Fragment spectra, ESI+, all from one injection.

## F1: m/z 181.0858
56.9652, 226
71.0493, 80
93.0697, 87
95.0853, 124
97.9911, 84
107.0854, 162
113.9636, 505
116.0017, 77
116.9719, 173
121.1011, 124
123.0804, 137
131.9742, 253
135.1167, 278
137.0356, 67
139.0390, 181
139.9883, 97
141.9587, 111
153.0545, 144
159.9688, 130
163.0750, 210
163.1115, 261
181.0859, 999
The ion is C10H13O3+. Eluted at 3.7 min.

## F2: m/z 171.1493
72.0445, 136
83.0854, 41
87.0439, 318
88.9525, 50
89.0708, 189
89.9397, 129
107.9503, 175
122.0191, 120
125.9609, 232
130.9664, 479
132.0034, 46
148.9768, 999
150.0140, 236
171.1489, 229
Tentative composition C9H19N2O+. Some main peaks are unassigned, so the spectrum may be mixed. Eluted at 3.7 min.

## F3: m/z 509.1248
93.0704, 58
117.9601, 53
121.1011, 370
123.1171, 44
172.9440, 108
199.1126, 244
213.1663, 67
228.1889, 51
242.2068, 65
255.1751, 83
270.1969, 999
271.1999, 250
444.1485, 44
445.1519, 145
Low-mass fragments fit 121.1011 C9H13+, 93.0704 C7H9+. No formula scored well. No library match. Eluted at 3.7 min.

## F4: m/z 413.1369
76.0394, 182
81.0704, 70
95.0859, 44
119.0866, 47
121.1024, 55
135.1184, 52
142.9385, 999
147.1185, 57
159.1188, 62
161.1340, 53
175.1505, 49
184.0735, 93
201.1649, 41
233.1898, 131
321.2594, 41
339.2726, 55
Low-mass fragments fit 81.0704 C6H9+, 76.0394 C2H6NO2+. No formula scored well. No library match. Eluted at 3.7 min.

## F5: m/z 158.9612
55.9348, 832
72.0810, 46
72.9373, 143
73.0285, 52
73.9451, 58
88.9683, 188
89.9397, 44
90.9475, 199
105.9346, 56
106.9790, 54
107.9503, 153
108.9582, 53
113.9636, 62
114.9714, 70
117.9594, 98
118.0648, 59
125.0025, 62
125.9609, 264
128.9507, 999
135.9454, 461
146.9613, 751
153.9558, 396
Likely inorganic or metal-containing ion. Estimated probability 0.80. Eluted at 3.7 min.

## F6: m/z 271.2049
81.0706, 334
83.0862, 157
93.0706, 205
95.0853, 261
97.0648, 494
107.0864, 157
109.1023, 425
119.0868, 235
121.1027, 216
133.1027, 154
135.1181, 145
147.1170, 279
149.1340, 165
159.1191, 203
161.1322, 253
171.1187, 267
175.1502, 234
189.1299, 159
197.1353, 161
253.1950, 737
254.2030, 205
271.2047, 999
The ion is C19H27O+. This scan alone may not settle the call. Estimated probability 0.96. Eluted at 3.7 min.
Peak formulas, by exact mass: 81.0706 C6H9+; 83.0862 C6H11+; 93.0706 C7H9+; 95.0853 C7H11+; 97.0648 C6H9O+; 107.0864 C8H11+; 147.1170 C11H15+; 161.1322 C12H17+; 253.1950 C19H25+; 254.2030 C19H26+•; 271.2047 C19H27O+ precursor

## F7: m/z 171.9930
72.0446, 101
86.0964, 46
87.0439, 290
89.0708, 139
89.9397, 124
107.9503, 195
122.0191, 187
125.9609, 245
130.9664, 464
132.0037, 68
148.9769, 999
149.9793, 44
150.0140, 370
Likely inorganic or metal-containing ion. Estimated probability 0.80. Eluted at 3.8 min.

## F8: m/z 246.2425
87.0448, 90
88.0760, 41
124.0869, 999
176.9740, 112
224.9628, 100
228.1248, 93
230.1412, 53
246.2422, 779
Tentative composition C14H32NO2+. Eluted at 3.8 min.

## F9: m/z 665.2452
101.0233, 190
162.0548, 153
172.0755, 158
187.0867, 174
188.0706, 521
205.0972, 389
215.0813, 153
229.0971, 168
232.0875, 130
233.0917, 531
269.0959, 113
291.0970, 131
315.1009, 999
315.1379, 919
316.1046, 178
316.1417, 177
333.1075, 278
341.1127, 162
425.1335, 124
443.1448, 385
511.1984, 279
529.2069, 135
Low-mass fragments fit 101.0233 C4H5O3+. No formula scored well. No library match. Eluted at 3.8 min.

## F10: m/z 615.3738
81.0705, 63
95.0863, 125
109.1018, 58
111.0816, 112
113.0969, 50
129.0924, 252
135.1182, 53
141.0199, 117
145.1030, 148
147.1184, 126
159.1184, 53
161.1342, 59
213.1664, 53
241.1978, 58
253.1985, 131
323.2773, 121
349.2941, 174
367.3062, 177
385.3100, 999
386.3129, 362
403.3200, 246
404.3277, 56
The ion is C32H55O11+. This ion alone may not settle the call. Eluted at 3.8 min.

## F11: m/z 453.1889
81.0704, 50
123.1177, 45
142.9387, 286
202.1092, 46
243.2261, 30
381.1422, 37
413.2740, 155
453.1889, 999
Tentative composition C24H30NaO7+. This ion alone may not settle the call. Eluted at 3.8 min.

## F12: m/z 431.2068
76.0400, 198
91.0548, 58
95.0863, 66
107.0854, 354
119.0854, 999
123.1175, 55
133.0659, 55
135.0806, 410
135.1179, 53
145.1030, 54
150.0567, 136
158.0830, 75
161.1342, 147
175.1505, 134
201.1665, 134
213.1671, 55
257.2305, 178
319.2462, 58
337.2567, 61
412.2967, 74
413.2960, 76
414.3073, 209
The ion is C24H31O7+. This scan alone may not settle the call. Estimated probability 0.94. Eluted at 3.8 min.
Peak formulas, by exact mass: 91.0548 C7H7+; 95.0863 C7H11+; 107.0854 C8H11+; 119.0854 C9H11+; 123.1175 C9H15+; 135.0806 C9H11O+

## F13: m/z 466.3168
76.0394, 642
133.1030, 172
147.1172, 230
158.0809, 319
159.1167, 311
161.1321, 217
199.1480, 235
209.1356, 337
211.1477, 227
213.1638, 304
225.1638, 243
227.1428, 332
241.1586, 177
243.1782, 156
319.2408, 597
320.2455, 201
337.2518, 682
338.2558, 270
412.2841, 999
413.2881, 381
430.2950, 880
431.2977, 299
Tentatively glycohyocholic acid, CC(CCC(=O)NCC(=O)O)C1CCC2C3C(O)C(O)C4CC(O)CCC4(C)C3CCC12C (C26H43NO6, [M+H]+). Estimated probability 0.66. Eluted at 3.8 min.
Ranked candidates for C26H43NO6 [M+H]+: glycohyocholic acid, CC(CCC(=O)NCC(=O)O)C1CCC2C3C(O)C(O)C4CC(O)CCC4(C)C3CCC12C, p=66%; other, p=34%
Peak formulas, by exact mass: 76.0394 C2H6NO2+; 147.1172 C11H15+; 158.0809 C7H12NO3+; 159.1167 C12H15+; 161.1321 C12H17+; 199.1480 C15H19+; 211.1477 C16H19+; 213.1638 C16H21+; 225.1638 C17H21+; 227.1428 C16H19O+; 241.1586 C17H21O+; 319.2408 C24H31+; 337.2518 C24H33O+; 412.2841 C26H38NO3+; 430.2950 C26H40NO4+

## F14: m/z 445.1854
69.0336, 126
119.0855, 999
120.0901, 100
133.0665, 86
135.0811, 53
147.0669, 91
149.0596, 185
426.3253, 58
Ion C24H29O8+, likely [M+H]+ of C24H28O8; structure open. Estimated probability 0.75. Eluted at 3.8 min.
Peak formulas, by exact mass: 69.0336 C4H5O+; 119.0855 C9H11+; 135.0811 C9H11O+; 149.0596 C9H9O2+

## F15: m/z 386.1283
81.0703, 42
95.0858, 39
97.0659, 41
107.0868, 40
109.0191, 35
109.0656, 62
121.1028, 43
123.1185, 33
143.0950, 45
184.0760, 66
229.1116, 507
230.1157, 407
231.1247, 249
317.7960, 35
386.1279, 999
Ion C18H20N5O3S+, likely [M+H]+ of C18H19N5O3S; structure open. Class: Benzene and substituted derivatives. Estimated probability 0.93. Eluted at 3.8 min.
Ranked candidates for C18H19N5O3S [M+H]+: Nc1ccc(S(=O)(=O)Nc2nc3ccccc3nc2N2CCOCC2)cc1, p=11%; other, p=89%
Peak formulas, by exact mass: 81.0703 C6H9+; 95.0858 C7H11+; 109.0656 C7H9O+; 230.1157 C12H14N4O+•; 231.1247 C12H15N4O+; 386.1279 C18H20N5O3S+ precursor

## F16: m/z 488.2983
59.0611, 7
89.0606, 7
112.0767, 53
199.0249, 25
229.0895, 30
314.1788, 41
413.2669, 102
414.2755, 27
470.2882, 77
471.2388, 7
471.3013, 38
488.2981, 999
Ion C26H43NNaO6+, likely [M+Na]+ of C26H43NO6; structure open. Estimated probability 0.72. Eluted at 3.9 min.
Ranked candidates for C26H43NO6 [M+Na]+: CC(CCC(=O)NCC(=O)O)C1CCC2C3(O)CCC4CC(O)CCC4(C)C3CC(O)C12C, p=11%; CC(CCC(=O)NCC(=O)O)C1CCC2C3CC(O)C4CC(O)CCC4(C)C3CC(O)C12C, p=7%; CC(CCC(=O)O)C1CCC2C3C(O)CC4CC(OC(=O)CN)CCC4(C)C3CC(O)C12C, p=3%; other, p=79%
Peak formulas, by exact mass: 413.2669 C24H38NaO4+; 470.2882 C26H41NNaO5+; 488.2981 C26H43NNaO6+ precursor

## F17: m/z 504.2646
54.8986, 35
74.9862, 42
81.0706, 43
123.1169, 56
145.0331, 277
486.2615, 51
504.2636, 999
Low-mass fragments fit 123.1169 C9H15+, 81.0706 C6H9+. No formula scored well. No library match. Eluted at 3.9 min.

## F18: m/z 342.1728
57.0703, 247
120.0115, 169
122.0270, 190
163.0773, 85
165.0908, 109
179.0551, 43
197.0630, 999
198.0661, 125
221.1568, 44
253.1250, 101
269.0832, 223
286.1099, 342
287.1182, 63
Ion C17H28NO4S+, likely [M+H]+ of C17H27NO4S; structure open. Estimated probability 0.77. Eluted at 3.9 min.
Ranked candidates for C17H27NO4S [M+H]+: CC(C)(C)c1cc(C(C)(C)C)c(SCC(N)C(=O)O)c(O)c1O, p=9%; CC(C)(C)c1cc(O)c(C(C)(C)C)c(SCC(N)C(=O)O)c1O (in silico), p=3%; other, p=88%
Peak formulas, by exact mass: 57.0703 C4H9+; 120.0115 C3H6NO2S+; 122.0270 C3H8NO2S+; 165.0908 C10H13O2+; 197.0630 C10H13O2S+; 221.1568 C11H25O2S+; 253.1250 C14H21O2S+; 269.0832 C13H17O4S+; 286.1099 C13H20NO4S+

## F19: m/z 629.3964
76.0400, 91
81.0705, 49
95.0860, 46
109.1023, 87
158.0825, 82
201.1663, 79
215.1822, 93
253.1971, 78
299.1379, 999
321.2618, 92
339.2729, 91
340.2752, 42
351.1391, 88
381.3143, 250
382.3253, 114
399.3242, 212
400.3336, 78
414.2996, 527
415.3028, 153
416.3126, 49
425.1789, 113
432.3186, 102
Tentative composition C32H57N2O10+. This ion alone may not settle the call. Estimated probability 0.60. Eluted at 3.9 min.
Peak formulas, by exact mass: 76.0400 C2H6NO2+; 81.0705 C6H9+; 95.0860 C7H11+; 299.1379 C17H19N2O3+; 321.2618 C17H37O5+; 351.1391 C13H23N2O9+; 399.3242 C27H43O2+

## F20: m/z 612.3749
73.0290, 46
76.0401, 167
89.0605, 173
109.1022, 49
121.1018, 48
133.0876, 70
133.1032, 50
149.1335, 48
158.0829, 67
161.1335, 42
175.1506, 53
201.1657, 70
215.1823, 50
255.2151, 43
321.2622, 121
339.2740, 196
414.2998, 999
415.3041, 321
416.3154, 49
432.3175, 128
Ion C32H54NO10+, likely [M+H]+ of C32H53NO10; structure open. Estimated probability 0.86. Eluted at 3.9 min.
Ranked candidates for C32H53NO10 [M+H]+: CC(CCC(=O)NCC(=O)O)C1CCC2C3C(O)CC4CC(OC5OC(CO)C(O)C(O)C5O)CCC4(C)C3CCC12C (in silico), p=8%; CC(CCC(=O)NCC(=O)O)C1CCC2C3CCC4CC(OC5OC(CO)C(O)C(O)C5O)CCC4(C)C3CC(O)C12C, p=5%; other, p=87%
Peak formulas, by exact mass: 73.0290 C3H5O2+; 76.0401 C2H6NO2+; 89.0605 C4H9O2+; 121.1018 C9H13+; 321.2622 C17H37O5+; 414.2998 C26H40NO3+; 416.3154 C26H42NO3+

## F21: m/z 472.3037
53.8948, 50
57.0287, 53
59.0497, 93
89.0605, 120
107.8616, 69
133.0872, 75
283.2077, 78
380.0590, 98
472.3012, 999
The ion is C26H43NNaO5+. This ion alone may not settle the call. Eluted at 3.9 min.

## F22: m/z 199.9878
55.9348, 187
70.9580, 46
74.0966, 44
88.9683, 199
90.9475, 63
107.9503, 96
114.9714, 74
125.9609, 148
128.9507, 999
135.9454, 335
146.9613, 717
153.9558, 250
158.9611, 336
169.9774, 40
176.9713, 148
Likely inorganic or metal-containing ion. Estimated probability 0.80. Eluted at 3.9 min.

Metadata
Organism or sample type: Homo sapiens
MS platform: Q Exactive
Preparation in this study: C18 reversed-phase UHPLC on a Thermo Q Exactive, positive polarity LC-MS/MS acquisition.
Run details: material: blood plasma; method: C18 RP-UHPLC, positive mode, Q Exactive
Data set: ONR HumanStudy
Keywords: Sleep
Repository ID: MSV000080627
